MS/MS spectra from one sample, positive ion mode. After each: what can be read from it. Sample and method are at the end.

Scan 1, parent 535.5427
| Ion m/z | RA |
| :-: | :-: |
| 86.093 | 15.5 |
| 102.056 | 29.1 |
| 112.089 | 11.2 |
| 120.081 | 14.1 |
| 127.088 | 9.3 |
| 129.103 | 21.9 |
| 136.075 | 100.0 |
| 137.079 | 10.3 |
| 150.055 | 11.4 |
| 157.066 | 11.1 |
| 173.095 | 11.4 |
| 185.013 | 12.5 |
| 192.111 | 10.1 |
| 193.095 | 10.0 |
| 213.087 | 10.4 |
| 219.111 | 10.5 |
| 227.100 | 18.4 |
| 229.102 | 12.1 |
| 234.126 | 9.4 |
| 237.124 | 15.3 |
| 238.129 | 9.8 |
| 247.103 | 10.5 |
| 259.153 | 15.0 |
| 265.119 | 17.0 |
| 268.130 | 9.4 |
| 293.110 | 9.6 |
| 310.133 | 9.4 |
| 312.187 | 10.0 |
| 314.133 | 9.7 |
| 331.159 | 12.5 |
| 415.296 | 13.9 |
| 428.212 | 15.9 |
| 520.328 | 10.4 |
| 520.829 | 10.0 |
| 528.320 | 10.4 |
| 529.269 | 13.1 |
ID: Small ions: 102.056 C4H8NO2+. tR 6.2 min.

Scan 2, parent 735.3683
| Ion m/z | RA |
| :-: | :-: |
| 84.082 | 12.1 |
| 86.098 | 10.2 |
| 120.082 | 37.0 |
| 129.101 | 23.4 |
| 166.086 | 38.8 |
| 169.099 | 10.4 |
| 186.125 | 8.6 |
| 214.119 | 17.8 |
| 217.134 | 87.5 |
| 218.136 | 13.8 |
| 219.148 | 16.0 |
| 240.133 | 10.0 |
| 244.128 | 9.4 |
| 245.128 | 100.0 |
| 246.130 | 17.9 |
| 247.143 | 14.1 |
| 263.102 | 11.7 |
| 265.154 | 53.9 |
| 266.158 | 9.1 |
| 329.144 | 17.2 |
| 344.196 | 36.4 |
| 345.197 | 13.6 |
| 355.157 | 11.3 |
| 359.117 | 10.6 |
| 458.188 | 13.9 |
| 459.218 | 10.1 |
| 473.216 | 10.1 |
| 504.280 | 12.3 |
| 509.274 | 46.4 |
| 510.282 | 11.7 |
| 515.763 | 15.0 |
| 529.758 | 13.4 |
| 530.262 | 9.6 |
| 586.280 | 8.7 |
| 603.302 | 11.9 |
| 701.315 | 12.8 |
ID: Small ions: 84.082 C5H10N+. Ranked ion formulas (unconfirmed): C35H56N2NaO13+ (86% of fragment height). tR 6.2 min.

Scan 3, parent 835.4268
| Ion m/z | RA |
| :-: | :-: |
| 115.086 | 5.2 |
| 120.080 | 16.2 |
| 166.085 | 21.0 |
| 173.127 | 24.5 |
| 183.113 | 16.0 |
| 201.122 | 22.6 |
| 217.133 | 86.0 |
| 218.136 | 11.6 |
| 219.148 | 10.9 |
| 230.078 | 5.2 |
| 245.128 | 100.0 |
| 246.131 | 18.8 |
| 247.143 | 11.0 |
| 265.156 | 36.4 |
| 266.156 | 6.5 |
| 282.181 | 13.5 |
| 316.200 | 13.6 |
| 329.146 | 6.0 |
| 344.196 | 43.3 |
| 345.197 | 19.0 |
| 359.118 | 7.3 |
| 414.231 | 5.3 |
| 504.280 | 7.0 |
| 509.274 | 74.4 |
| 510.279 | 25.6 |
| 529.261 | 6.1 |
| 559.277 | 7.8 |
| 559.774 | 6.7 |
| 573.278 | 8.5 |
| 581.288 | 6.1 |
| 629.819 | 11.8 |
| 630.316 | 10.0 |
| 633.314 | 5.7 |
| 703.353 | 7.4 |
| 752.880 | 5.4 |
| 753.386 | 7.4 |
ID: Small ions: 115.086 C5H11N2O+. tR 6.2 min.

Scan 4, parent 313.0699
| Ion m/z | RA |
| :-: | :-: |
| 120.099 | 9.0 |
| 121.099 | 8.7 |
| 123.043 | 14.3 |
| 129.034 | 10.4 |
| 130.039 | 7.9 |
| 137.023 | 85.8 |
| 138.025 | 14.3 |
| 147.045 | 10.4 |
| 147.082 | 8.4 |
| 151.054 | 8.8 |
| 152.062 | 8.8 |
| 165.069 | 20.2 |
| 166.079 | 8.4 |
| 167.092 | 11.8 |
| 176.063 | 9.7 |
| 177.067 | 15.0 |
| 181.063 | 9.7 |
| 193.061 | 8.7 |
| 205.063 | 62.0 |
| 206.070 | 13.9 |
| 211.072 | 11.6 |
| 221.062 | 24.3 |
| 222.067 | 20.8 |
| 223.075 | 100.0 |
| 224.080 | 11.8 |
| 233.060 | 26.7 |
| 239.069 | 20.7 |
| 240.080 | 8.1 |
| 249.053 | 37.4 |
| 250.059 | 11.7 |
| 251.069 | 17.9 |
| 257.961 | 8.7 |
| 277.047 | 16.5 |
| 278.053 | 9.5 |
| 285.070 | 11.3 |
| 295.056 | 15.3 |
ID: Precursor loses CH2O2 + H2O to 249.053, C2H2O3 to 239.069. tR 6.2 min.

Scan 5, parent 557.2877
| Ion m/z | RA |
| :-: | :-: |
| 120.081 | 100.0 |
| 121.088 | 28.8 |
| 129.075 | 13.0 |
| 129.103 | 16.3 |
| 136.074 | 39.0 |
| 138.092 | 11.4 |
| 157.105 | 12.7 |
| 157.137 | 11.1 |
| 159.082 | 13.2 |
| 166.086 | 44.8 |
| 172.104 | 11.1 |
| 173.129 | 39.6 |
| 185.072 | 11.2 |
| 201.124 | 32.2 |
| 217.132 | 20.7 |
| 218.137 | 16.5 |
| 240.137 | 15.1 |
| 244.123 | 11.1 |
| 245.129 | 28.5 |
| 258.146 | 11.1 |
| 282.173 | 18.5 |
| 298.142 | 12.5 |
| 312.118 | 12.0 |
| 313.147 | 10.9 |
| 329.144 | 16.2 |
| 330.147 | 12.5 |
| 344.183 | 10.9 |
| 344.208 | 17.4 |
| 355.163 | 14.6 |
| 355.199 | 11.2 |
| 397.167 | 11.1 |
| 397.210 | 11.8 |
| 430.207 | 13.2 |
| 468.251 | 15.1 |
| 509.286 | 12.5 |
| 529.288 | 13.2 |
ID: Precursor loses CH4S to 509.286. tR 6.2 min.

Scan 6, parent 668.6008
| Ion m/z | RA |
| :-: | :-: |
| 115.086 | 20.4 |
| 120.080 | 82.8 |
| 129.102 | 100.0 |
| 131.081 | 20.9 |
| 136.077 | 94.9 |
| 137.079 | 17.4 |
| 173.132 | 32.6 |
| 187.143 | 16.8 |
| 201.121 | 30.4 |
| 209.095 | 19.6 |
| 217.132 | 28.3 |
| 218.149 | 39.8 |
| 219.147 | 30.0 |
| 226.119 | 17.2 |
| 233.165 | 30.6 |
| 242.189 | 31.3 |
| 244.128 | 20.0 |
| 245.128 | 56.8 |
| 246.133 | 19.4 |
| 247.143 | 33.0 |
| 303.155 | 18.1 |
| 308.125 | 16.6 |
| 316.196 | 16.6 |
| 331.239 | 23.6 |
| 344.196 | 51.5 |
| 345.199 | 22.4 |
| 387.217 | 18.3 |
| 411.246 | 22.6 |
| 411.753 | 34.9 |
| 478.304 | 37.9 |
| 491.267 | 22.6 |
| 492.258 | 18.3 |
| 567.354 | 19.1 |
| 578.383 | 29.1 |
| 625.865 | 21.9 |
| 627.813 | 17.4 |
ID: Small ions: 136.077 C8H10NO+, 131.081 C5H11N2O2+, 115.086 C5H11N2O+. Often a marker: 136.077 (tyrosine immonium); isomers are possible. tR 6.2 min.

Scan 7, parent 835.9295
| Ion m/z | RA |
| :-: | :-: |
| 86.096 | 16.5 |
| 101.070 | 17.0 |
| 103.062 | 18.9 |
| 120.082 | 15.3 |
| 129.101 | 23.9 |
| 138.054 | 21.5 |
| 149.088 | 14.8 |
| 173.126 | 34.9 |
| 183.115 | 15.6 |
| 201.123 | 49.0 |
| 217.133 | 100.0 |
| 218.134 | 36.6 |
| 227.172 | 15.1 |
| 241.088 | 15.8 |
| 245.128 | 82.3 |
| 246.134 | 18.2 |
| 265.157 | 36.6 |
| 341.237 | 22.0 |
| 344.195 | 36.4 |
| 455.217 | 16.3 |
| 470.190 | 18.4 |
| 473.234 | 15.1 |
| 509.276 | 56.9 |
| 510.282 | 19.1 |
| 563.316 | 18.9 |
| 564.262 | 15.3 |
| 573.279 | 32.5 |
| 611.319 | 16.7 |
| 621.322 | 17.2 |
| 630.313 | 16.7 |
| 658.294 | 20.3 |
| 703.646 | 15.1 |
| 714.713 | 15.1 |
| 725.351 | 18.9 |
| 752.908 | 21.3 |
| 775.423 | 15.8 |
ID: Small ions: 101.070 C4H9N2O+, 86.096 C5H12N+. Often a marker: 86.096 (leucine or isoleucine immonium); isomers are possible. tR 6.3 min.

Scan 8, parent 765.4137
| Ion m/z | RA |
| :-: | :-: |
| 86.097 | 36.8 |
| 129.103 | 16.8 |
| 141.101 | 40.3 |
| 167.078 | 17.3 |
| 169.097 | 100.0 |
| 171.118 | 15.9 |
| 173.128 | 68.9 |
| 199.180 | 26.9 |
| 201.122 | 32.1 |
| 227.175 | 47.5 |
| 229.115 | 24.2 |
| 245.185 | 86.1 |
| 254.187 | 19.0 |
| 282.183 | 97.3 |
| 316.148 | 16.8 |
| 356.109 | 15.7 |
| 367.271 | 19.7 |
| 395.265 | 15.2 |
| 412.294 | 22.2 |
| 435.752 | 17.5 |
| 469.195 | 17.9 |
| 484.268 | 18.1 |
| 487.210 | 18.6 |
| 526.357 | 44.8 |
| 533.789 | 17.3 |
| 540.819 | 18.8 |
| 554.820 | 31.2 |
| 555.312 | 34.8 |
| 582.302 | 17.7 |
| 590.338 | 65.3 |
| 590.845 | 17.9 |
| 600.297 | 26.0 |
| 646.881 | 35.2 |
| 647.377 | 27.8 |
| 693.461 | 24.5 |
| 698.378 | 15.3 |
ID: Small ions: 171.118 C13H15+, 86.097 C5H12N+. Often a marker: 86.097 (leucine or isoleucine immonium); isomers are possible. tR 6.3 min.

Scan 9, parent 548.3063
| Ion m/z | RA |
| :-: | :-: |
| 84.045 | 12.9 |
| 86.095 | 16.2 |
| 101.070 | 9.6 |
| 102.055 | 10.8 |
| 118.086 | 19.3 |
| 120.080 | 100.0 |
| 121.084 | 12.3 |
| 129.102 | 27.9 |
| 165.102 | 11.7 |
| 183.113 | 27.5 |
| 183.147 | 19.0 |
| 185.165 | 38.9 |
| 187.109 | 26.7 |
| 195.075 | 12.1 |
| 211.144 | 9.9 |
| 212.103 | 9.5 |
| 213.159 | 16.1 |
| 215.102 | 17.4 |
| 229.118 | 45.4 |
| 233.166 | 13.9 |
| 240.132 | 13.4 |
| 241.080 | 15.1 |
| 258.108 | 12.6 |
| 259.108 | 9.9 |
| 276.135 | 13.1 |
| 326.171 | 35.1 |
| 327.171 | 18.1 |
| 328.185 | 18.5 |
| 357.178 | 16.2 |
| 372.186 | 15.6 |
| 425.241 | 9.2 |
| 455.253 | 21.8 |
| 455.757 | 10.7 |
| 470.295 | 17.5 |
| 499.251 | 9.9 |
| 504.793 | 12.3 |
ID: Small ions: 118.086 C5H12NO2+, 102.055 C4H8NO2+, 101.070 C4H9N2O+, 86.095 C5H12N+, 84.045 C4H6NO+. Often a marker: 86.095 (leucine or isoleucine immonium); isomers are possible. tR 6.3 min.

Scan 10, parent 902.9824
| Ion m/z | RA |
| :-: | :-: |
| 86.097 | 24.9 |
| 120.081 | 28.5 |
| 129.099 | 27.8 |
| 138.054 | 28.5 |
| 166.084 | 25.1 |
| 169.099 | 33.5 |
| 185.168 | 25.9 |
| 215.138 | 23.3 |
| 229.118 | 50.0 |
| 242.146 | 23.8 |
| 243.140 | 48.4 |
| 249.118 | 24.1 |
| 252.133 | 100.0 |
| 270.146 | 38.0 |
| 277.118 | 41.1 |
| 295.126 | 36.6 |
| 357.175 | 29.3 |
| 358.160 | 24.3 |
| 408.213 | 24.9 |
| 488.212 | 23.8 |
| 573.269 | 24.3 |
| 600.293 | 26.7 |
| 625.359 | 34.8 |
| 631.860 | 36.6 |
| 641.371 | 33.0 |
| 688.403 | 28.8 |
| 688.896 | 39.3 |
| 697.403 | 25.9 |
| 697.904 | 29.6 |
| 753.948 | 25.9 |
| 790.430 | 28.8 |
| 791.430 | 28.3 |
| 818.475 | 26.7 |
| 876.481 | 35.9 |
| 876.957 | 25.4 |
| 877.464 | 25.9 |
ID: Small ions: 86.097 C5H12N+. Often a marker: 86.097 (leucine or isoleucine immonium); isomers are possible. tR 6.3 min.

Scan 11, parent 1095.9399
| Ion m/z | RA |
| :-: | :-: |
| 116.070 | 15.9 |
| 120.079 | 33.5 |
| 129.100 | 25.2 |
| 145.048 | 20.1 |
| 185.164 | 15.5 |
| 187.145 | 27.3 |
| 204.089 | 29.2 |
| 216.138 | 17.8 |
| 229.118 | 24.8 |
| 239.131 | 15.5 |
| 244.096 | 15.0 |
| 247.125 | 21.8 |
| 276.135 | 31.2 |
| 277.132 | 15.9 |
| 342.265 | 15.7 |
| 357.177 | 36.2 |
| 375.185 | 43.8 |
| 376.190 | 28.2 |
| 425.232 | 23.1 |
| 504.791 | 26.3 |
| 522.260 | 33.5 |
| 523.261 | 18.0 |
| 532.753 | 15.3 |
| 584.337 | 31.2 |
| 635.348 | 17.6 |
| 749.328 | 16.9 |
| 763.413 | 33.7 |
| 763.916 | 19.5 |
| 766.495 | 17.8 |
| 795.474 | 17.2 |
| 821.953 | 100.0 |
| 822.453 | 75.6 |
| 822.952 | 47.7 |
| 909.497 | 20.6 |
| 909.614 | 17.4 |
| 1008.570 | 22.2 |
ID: Small ions: 116.070 C5H10NO2+. tR 6.3 min.

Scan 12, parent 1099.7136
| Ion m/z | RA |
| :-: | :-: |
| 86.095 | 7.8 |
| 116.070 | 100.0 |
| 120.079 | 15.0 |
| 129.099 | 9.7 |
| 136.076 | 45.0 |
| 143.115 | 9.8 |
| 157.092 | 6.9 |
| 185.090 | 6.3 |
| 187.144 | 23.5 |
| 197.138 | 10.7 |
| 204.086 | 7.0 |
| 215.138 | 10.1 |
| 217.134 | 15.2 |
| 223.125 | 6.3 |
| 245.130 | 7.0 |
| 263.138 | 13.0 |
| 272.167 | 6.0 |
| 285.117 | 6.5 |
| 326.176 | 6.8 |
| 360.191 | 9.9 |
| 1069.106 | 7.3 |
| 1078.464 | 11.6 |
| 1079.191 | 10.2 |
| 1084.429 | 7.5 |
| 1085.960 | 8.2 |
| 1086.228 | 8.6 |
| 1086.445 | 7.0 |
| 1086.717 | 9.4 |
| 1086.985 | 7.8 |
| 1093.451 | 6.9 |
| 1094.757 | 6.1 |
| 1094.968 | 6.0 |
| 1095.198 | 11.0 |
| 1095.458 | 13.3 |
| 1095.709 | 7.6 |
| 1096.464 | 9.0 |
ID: Small ions: 136.076 C8H10NO+, 116.070 C5H10NO2+. Often a marker: 136.076 (tyrosine immonium); isomers are possible. tR 6.4 min.

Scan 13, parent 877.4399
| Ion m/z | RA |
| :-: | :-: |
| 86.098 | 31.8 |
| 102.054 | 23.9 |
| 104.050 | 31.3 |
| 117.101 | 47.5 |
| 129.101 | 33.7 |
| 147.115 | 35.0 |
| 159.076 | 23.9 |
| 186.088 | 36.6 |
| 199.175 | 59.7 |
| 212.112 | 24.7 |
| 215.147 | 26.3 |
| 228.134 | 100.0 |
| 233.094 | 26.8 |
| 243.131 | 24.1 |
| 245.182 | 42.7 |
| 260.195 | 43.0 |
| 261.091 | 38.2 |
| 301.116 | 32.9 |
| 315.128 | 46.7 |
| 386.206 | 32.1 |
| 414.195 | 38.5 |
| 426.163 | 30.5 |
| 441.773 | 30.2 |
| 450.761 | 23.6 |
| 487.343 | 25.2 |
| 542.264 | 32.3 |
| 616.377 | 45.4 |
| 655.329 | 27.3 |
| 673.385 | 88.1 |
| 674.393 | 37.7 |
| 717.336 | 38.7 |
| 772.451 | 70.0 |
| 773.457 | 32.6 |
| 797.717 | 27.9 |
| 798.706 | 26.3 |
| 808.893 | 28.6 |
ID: Small ions: 104.050 C7H6N+, 102.054 C4H8NO2+, 86.098 C5H12N+. Often a marker: 86.098 (leucine or isoleucine immonium); isomers are possible. tR 6.4 min.

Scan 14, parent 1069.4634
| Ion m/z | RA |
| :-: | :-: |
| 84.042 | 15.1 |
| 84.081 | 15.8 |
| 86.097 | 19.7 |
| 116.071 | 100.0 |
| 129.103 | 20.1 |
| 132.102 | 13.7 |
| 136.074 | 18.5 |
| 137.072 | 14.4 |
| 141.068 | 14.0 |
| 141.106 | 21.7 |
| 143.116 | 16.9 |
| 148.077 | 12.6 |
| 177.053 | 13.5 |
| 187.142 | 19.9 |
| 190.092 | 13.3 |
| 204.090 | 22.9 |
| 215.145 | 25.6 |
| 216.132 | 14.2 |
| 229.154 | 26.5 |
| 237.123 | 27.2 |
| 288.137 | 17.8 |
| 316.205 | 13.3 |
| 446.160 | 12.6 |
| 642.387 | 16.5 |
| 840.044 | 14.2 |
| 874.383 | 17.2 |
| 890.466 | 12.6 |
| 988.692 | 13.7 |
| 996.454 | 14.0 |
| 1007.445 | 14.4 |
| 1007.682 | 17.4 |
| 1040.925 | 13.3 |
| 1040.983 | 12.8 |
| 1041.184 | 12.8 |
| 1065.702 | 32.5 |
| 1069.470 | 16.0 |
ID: Small ions: 116.071 C5H10NO2+, 86.097 C5H12N+, 84.081 C5H10N+. Often a marker: 86.097 (leucine or isoleucine immonium), 84.081 (lysine or pipecolate immonium); isomers are possible. tR 6.5 min.

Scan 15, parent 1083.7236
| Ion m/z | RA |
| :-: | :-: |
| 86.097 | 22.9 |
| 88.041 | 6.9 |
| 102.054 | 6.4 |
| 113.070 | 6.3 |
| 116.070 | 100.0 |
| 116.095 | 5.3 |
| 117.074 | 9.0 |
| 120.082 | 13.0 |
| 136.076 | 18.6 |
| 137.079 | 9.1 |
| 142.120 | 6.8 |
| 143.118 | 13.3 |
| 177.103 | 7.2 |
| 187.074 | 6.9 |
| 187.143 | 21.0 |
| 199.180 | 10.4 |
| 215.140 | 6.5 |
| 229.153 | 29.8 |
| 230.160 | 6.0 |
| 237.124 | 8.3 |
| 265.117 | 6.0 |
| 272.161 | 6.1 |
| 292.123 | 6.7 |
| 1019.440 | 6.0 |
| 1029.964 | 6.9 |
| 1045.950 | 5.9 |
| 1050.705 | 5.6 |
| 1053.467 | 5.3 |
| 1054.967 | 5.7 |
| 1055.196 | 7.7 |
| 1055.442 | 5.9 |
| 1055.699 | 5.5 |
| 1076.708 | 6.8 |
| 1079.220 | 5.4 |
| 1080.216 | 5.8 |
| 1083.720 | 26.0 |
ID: Small ions: 116.070 C5H10NO2+, 102.054 C4H8NO2+, 88.041 C3H6NO2+, 86.097 C5H12N+. Often a marker: 86.097 (leucine or isoleucine immonium); isomers are possible. tR 6.5 min.

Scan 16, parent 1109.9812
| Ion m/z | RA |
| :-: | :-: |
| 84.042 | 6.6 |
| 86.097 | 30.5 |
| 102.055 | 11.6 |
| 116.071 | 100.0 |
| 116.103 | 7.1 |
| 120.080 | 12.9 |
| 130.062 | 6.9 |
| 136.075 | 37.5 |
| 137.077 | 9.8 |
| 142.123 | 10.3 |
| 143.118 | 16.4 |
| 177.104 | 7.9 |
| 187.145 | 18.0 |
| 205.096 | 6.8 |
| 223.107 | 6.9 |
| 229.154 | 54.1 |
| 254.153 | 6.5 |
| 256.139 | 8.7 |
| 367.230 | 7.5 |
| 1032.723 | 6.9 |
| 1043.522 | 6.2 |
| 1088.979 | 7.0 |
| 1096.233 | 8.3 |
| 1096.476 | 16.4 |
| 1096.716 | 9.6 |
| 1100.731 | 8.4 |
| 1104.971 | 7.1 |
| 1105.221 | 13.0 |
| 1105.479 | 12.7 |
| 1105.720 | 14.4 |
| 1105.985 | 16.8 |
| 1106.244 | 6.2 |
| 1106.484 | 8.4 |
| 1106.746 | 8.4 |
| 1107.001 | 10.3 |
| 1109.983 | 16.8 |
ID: Small ions: 116.071 C5H10NO2+, 102.055 C4H8NO2+, 86.097 C5H12N+. Often a marker: 86.097 (leucine or isoleucine immonium); isomers are possible. tR 6.5 min.

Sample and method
Source: Solanum tuberosum
Acquired on: maXis Impact
Treatment: Baked
Flesh color: White
Method: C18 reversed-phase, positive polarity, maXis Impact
Material: potato tuber
Strain: Russet Burbank
Study: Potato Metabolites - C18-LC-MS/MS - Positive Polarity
Tags: Potato metabolites
MassIVE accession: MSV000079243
